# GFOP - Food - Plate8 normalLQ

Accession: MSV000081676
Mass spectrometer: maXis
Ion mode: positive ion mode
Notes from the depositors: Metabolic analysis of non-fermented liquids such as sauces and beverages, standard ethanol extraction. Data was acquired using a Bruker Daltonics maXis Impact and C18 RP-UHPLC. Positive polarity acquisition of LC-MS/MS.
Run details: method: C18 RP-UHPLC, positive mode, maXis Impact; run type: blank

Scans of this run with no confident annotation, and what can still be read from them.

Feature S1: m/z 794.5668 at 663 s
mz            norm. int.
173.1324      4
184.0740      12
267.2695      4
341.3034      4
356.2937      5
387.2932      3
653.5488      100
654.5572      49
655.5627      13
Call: Ion formula C45H81NO8P+; adduct and structure open.

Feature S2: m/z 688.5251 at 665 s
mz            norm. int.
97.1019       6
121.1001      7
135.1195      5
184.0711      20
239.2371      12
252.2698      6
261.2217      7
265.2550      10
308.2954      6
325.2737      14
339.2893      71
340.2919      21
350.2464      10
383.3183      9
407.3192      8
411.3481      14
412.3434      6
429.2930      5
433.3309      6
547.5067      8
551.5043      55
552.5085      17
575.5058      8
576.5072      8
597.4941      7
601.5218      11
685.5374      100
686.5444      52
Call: Ion formula C38H75NO7P+; adduct and structure open.

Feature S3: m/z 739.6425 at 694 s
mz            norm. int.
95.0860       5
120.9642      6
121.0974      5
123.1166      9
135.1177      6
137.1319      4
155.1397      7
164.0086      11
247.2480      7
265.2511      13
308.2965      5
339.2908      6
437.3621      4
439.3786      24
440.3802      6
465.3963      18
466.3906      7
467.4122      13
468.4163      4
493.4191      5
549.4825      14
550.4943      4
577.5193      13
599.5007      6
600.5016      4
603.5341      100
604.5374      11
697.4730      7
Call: Not annotated.

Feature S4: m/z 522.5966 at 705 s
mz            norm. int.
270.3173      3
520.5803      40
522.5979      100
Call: Ion formula probably C36H76N+. A better scan would help confirm this.

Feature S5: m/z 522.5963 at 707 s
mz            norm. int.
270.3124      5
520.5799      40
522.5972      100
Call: Ion formula probably C36H76N+. A better scan would help confirm this.

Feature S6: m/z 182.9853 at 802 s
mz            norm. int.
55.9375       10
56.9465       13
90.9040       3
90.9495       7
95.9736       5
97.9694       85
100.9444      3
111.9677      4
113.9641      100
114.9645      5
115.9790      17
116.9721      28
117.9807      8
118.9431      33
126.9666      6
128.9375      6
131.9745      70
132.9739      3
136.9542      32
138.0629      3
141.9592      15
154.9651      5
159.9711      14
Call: Likely inorganic or metal-containing ion.

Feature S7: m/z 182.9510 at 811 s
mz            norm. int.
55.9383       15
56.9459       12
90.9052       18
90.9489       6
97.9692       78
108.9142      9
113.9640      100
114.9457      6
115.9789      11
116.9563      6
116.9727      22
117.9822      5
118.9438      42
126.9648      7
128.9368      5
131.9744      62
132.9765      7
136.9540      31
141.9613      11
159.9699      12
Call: Likely inorganic or metal-containing ion.
